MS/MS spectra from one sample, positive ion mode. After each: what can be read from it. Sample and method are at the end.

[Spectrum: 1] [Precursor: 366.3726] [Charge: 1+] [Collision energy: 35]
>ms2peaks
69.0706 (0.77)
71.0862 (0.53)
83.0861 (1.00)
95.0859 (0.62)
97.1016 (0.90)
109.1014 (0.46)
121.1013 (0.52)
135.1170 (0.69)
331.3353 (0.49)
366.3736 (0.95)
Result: Ion C24H48NO+, likely [M+H]+ of C24H47NO; structure open. Class: Fatty Acyls. Retention time: 226 s.

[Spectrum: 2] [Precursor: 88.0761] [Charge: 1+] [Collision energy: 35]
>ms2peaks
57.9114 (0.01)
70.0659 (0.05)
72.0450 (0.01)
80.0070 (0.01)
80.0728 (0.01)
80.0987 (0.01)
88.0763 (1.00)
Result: Precursor loses H2O to 70.0659. Low-mass fragments fit 72.0450 C3H6NO+. Retention time: 228 s.

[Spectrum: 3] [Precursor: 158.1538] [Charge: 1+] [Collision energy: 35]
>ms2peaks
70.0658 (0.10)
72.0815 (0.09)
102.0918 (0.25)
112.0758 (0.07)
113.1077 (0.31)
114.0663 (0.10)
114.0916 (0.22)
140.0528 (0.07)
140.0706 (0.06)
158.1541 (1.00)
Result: Peaks explained: 114.0916 C6H12NO+, 102.0918 C5H12NO+, 70.0658 C4H8N+. Ion C9H20NO+, likely [M+H]+ of C9H19NO; structure open. Retention time: 229 s.

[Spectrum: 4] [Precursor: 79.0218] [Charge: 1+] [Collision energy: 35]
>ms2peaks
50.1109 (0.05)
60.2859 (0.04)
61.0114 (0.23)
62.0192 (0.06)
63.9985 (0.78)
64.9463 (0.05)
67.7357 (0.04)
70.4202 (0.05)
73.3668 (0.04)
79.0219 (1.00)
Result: Best ion formula, uncertain: C2H7OS+. Retention time: 230 s.
Chance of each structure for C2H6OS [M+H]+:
Dimethyl sulfoxide, C[S+](C)[O-] (0.41)
2-Mercaptoethanol, OCCS (0.04)
something else (0.55)

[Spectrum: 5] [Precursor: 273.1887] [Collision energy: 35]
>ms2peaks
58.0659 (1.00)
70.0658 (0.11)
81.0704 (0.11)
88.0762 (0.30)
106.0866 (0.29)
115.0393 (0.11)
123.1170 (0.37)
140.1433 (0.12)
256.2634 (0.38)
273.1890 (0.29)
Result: Ion C14H26NO4+, likely [M+H]+ of C14H25NO4; structure open. What was isolated is the M+1 isotope of that ion. Retention time: 232 s.

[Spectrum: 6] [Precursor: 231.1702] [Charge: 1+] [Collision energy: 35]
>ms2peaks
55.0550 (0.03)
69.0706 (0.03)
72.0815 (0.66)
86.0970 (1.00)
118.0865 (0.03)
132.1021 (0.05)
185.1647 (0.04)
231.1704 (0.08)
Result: Tentatively ValylIsoleucine, CCC(C)C(NC(=O)C(N)C(C)C)C(=O)O or a related isomer (C11H22N2O3, [M+H]+). Class: Carboxylic acids and derivatives. Retention time: 232 s.

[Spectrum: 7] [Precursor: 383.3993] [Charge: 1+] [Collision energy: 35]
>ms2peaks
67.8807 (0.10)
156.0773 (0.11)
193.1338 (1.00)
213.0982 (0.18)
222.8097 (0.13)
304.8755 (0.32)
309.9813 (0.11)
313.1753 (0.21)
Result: Composition C24H51N2O+; not identified further. Another ion of the same compound would help confirm this. Much of the strong signal is not assigned to this ion. Retention time: 232 s.

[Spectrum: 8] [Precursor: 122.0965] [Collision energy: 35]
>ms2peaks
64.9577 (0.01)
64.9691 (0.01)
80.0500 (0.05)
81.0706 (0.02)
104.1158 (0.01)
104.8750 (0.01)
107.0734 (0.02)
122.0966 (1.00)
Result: Peaks explained: 81.0706 C6H9+, 80.0500 C5H6N+. Best ion formula, uncertain: C8H12N+. Retention time: 234 s.

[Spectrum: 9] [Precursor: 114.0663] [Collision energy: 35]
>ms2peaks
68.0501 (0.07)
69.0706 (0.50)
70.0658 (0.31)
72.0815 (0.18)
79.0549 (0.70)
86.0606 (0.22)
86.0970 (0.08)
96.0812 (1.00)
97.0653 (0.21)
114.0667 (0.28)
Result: Composition C4H8N3O+; not identified further. The spectrum may be mixed. Retention time: 234 s.

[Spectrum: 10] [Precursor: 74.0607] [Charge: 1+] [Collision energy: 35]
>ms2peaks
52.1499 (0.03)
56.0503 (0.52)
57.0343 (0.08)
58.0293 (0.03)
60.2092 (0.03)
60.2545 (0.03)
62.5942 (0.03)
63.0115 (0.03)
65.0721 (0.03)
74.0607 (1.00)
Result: Main product ions: 58.0293 C2H4NO+, 57.0343 C3H5O+, 56.0503 C3H6N+. Best ion formula, uncertain: C3H8NO+. Retention time: 234 s.
Chance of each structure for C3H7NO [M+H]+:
N-Methylacetamide, CNC(C)=O (0.07)
Aminoacetone, CC(=O)CN (0.04)
3-methylaziridin-2-ol, CC1NC1O (0.03)
Acetone oxime, CC(C)=NO (0.03)
1-(methylideneamino)ethanol, C=NC(C)O (0.03)
something else (0.80)

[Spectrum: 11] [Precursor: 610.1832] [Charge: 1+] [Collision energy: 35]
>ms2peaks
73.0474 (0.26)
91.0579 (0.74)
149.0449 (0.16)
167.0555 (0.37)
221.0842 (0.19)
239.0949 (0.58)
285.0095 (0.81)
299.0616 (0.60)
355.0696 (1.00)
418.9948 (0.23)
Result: Reads as siloxane background ion. Retention time: 236 s.

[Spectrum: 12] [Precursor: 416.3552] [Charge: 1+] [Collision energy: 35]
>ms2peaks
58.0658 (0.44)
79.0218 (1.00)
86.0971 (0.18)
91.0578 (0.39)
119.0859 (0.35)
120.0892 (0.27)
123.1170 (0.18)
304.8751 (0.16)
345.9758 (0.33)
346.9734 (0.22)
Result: Low-mass fragments fit 123.1170 C9H15+, 119.0859 C9H11+, 86.0971 C5H12N+. Possible markers: 86.0971 (leucine or isoleucine immonium). Retention time: 236 s.

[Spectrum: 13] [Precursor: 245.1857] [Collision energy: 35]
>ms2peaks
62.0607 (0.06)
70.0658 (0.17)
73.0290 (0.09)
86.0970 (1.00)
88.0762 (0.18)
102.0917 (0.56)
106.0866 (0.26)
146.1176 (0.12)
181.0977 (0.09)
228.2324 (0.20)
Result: Ion C12H25N2O3+, likely [M+H]+ of C12H24N2O3; structure open. Class: Carboxylic acids and derivatives. Retention time: 236 s.

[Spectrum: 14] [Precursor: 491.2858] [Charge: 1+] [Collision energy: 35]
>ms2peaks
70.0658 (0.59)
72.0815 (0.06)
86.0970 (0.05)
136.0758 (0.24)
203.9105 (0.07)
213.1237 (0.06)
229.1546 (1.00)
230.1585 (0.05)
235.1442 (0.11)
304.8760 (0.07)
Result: Ion C25H39N4O6+, likely [M+H]+ of C25H38N4O6; structure open. Retention time: 237 s.
Chance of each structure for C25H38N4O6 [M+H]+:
tyrosyl-l-valyl-l-prolyl-l-leucine, CC(C)CC(NC(=O)C1CCCN1C(=O)C(NC(=O)C(N)Cc1ccc(O)cc1)C(C)C)C(=O)O (0.18)
CCC(C)C(NC(=O)C1CCCN1C(=O)C(NC(=O)C(N)Cc1ccc(O)cc1)C(C)C)C(=O)O (in silico) (0.03)
something else (0.79)

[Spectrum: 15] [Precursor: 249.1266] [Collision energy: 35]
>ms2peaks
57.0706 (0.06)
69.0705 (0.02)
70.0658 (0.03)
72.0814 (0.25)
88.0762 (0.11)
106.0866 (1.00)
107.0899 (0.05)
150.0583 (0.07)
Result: Best ion formula, uncertain: C10H21N2O3S+. The call may need more than this one scan. Retention time: 237 s.

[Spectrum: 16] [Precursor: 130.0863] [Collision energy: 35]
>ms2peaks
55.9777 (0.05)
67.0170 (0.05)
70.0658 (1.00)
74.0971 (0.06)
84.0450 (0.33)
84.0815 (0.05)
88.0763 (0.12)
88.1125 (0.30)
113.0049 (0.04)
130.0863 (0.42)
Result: Ion C6H12NO2+, likely [M+H]+ of C6H11NO2; structure open. The spectrum may be mixed. Retention time: 238 s.

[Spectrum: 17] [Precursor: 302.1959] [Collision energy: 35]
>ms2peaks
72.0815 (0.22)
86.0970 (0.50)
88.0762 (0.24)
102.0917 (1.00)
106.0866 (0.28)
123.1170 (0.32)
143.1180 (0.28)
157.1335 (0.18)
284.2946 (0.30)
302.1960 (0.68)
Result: Best ion formula, uncertain: C15H28NO5+. The spectrum may be mixed. Retention time: 239 s.
Chance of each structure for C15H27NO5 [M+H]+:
CC1(C)CC(OC(=O)CCC(=O)O)CC(C)(C)N1CCO (0.08)
CCON1C(C)(C)CC(OC(=O)CCC(=O)O)CC1(C)C (0.05)
something else (0.87)

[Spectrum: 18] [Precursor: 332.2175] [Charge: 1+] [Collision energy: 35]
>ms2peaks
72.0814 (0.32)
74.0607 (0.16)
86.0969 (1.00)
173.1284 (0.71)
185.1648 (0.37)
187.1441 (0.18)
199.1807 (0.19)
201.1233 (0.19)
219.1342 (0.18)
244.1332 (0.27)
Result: Tentatively Thr-Val-Ile, CCC(C)C(NC(=O)C(NC(=O)C(N)C(C)O)C(C)C)C(=O)O or a related isomer (C15H29N3O5, [M+H]+). Retention time: 239 s.

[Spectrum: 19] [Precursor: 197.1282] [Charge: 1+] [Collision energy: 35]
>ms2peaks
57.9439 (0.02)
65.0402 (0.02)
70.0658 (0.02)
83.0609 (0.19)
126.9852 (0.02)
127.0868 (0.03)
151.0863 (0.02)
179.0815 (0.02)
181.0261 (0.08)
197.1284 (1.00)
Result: Main product ions: 127.0868 C6H11N2O+, 83.0609 C4H7N2+. Ion C10H17N2O2+, likely [M+H]+ of C10H16N2O2; structure open. Retention time: 239 s.

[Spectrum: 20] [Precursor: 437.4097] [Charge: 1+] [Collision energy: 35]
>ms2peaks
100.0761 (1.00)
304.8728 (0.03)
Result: Best ion formula, uncertain: C27H53N2O2+. Retention time: 240 s.

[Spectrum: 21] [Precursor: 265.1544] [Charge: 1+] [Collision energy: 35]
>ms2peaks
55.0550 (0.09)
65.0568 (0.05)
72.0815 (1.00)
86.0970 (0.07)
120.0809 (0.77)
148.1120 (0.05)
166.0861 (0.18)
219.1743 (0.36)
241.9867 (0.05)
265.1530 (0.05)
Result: Fragments: 120.0809 C8H10N+, 72.0815 C4H10N+. Likely Valylphenylalanine, CC(C)C(N)C(=O)NC(Cc1ccccc1)C(=O)O or a close isomer (C14H20N2O3, [M+H]+). Retention time: 240 s.
Chance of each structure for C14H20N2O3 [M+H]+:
Valylphenylalanine, CC(C)C(N)C(=O)NC(Cc1ccccc1)C(=O)O (0.74)
something else (0.26)

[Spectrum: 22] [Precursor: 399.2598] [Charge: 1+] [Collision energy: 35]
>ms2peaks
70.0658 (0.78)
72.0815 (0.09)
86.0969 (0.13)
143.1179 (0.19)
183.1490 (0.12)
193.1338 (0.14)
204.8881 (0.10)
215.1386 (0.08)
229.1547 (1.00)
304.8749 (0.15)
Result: Tentatively CCC(C)C(NC(=O)C1CCCN1C(=O)C(NC(=O)C(C)N)C(C)C)C(=O)O or a related isomer (C19H34N4O5, [M+H]+). Retention time: 240 s.
Chance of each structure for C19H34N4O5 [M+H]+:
CCC(C)C(NC(=O)C1CCCN1C(=O)C(NC(=O)C(C)N)C(C)C)C(=O)O (0.36)
CC(C)CC(NC(=O)C1CCCN1C(=O)C(NC(=O)C(C)N)C(C)C)C(=O)O (in silico) (0.03)
something else (0.61)

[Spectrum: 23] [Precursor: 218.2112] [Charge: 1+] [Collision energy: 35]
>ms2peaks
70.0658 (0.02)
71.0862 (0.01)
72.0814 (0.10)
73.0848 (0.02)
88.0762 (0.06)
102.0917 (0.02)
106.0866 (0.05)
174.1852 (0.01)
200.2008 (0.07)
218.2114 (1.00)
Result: Fragment formulas: 200.2008 C12H26NO+, 72.0814 C4H10N+. [M+H]+ of C12H27NO2; best candidate, uncertain: 2-[2-hydroxyethyl(octyl)amino]ethanol, CCCCCCCCN(CCO)CCO. Retention time: 241 s.
Chance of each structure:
2-[2-hydroxyethyl(octyl)amino]ethanol, CCCCCCCCN(CCO)CCO as [M+H]+ (0.55)
Dodecanoic acid, CCCCCCCCCCCC(=O)O as [M+NH4]+ (0.07)
something else (0.38)

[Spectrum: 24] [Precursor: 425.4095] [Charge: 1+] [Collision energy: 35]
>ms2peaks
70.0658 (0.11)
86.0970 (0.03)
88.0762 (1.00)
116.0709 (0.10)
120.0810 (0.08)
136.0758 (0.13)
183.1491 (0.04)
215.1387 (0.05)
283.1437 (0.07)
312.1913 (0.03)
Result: Tentative formulas, best first: C26H53N2O2+ (70% of fragment height). Top candidate: [M+H]+ of C26H52N2O2. If C26H53N2O2+: fragment formulas: 136.0758 C8H10NO+, 120.0810 C8H10N+, 116.0709 C5H10NO2+, 88.0762 C4H10NO+, 70.0658 C4H8N+. Retention time: 242 s.

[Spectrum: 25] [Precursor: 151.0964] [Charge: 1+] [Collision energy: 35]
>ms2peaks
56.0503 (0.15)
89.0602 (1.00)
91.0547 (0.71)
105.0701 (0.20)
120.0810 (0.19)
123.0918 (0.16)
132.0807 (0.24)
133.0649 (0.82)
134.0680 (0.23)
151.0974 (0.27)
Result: Low-mass fragments fit 123.0918 C7H11N2+, 89.0602 C4H9O2+. Possible markers: 89.0602 (polyethylene glycol unit). Retention time: 242 s.

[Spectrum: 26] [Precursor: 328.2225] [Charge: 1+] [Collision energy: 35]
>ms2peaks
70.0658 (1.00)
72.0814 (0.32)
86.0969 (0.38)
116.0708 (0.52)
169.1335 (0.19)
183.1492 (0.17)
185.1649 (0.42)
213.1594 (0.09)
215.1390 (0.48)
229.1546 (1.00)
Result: Tentatively Leu-Val-Pro, CC(C)CC(N)C(=O)NC(C(=O)N1CCCC1C(=O)O)C(C)C or a related isomer (C16H29N3O4, [M+H]+). Class: Carboxylic acids and derivatives. Retention time: 242 s.
Chance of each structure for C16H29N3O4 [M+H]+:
Ile-Val-Pro, CCC(C)C(N)C(=O)NC(C(=O)N1CCCC1C(=O)O)C(C)C (0.14)
Leu-Val-Pro, CC(C)CC(N)C(=O)NC(C(=O)N1CCCC1C(=O)O)C(C)C (0.06)
Val-Ile-Pro, CCC(C)C(NC(=O)C(N)C(C)C)C(=O)N1CCCC1C(=O)O (0.06)
something else (0.74)

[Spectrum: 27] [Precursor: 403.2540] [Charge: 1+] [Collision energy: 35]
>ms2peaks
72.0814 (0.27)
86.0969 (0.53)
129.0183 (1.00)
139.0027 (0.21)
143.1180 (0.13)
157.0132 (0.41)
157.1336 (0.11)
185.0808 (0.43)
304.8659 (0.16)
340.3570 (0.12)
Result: Low-mass fragments fit 129.0183 C5H5O4+, 86.0969 C5H12N+, 72.0814 C4H10N+. Possible markers: 86.0969 (leucine or isoleucine immonium). Retention time: 242 s.

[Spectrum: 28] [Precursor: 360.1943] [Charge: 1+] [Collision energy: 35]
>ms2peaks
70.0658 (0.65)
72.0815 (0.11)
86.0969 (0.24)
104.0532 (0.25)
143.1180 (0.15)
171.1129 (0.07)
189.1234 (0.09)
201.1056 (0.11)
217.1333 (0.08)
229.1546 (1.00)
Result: Ion C16H30N3O4S+, likely [M+H]+ of C16H29N3O4S; structure open. Retention time: 243 s.
Chance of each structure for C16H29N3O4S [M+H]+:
Met-Pro-Leu, CSCCC(N)C(=O)N1CCCC1C(=O)NC(CC(C)C)C(=O)O (0.20)
Met-Pro-Ile, CCC(C)C(NC(=O)C1CCCN1C(=O)C(N)CCSC)C(=O)O (0.17)
something else (0.63)

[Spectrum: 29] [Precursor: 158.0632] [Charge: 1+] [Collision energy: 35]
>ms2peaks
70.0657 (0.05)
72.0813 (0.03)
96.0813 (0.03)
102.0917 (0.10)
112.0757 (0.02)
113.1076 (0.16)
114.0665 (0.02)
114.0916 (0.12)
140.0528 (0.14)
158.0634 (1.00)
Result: Precursor loses H2O to 140.0528. Low-mass fragments fit 96.0813 C6H10N+, 72.0813 C4H10N+, 70.0657 C4H8N+. Possible markers: 70.0657 (proline immonium). The spectrum may be mixed. Retention time: 243 s.

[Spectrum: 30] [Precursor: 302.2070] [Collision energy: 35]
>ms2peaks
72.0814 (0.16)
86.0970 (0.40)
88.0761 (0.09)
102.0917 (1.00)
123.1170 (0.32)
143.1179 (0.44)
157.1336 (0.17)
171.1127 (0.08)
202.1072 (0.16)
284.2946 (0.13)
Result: Ion C14H28N3O4+, likely [M+H]+ of C14H27N3O4; structure open. This scan alone may not settle the call. The spectrum may be mixed. Retention time: 243 s.

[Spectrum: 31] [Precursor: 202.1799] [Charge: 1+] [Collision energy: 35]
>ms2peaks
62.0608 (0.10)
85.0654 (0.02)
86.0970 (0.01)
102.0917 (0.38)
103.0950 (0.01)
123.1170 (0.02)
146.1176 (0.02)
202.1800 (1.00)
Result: Fragments: 102.0917 C5H12NO+, 62.0608 C2H8NO+. Likely 4-Hydroxy-1-(2-hydroxyethyl)-2,2,6,6-tetramethylpiperidine, CC1(C)CC(O)CC(C)(C)N1CCO (C11H23NO2, [M+H]+). Retention time: 244 s.
Chance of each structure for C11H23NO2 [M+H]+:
4-Hydroxy-1-(2-hydroxyethyl)-2,2,6,6-tetramethylpiperidine, CC1(C)CC(O)CC(C)(C)N1CCO (0.78)
1-(2-hydroxyethyl)-2,2,5,6-tetramethylpiperidin-4-ol, CC1C(O)CC(C)(C)N(CCO)C1C (0.04)
1-(2-hydroxyethyl)-2,2,5,5-tetramethylpiperidin-4-ol, CC1(C)CN(CCO)C(C)(C)CC1O (0.04)
something else (0.14)

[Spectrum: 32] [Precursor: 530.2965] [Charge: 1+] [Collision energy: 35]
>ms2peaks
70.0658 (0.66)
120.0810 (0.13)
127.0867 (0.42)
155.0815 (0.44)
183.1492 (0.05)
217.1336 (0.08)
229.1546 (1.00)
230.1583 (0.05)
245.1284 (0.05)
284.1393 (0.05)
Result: Tentatively CCC(C)C(NC(=O)C1CCCN1C(=O)C(Cc1ccccc1)NC(=O)C1CCCN1C(=O)CN)C(=O)O or a related isomer (C27H39N5O6, [M+H]+). Class: Polypeptides. Retention time: 245 s.
Chance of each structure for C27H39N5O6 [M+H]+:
CCC(C)C(NC(=O)C1CCCN1C(=O)C(Cc1ccccc1)NC(=O)C1CCCN1C(=O)CN)C(=O)O (0.39)
CC(C)CC(NC(=O)C1CCCN1C(=O)C(Cc1ccccc1)NC(=O)C1CCCN1C(=O)CN)C(=O)O (0.21)
something else (0.40)

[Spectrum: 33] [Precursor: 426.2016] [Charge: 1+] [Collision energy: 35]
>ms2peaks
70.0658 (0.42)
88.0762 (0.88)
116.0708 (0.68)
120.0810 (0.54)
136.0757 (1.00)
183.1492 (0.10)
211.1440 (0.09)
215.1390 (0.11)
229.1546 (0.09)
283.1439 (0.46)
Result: Fragments: 136.0757 C8H10NO+, 88.0762 C4H10NO+. Likely Phe-Tyr-Pro, NC(Cc1ccccc1)C(=O)NC(Cc1ccc(O)cc1)C(=O)N1CCCC1C(=O)O or a close isomer (C23H27N3O5, [M+H]+). The spectrum may be mixed. Retention time: 245 s.
Chance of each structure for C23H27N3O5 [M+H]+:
Phe-Tyr-Pro, NC(Cc1ccccc1)C(=O)NC(Cc1ccc(O)cc1)C(=O)N1CCCC1C(=O)O (0.72)
something else (0.28)

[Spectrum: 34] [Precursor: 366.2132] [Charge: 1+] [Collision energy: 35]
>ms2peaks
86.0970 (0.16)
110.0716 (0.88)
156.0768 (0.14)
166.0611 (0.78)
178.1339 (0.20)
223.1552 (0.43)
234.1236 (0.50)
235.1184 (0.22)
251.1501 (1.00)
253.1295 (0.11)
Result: Tentatively CC(C)CC(N)C(=O)NC(Cc1cnc[nH]1)C(=O)N1CCCC1C(=O)O or a related isomer (C17H27N5O4, [M+H]+). Retention time: 247 s.
Chance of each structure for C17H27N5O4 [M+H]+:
CC(C)CC(N)C(=O)NC(Cc1cnc[nH]1)C(=O)N1CCCC1C(=O)O (0.47)
CCC(C)C(N)C(=O)NC(Cc1cnc[nH]1)C(=O)N1CCCC1C(=O)O (0.11)
something else (0.42)

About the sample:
Organism: Bacteroides thetaiotaomicron
Acquired on: Thermo Q-Exactive HF
Study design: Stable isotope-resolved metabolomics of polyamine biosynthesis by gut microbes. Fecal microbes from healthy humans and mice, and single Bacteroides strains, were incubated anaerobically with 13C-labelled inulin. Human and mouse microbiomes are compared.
Strain: ATCC 29148
Material: microbial cells
Treatment: 13C-labelled inulin tracer
Time: 24 h
Method: HILIC-HRMS
Data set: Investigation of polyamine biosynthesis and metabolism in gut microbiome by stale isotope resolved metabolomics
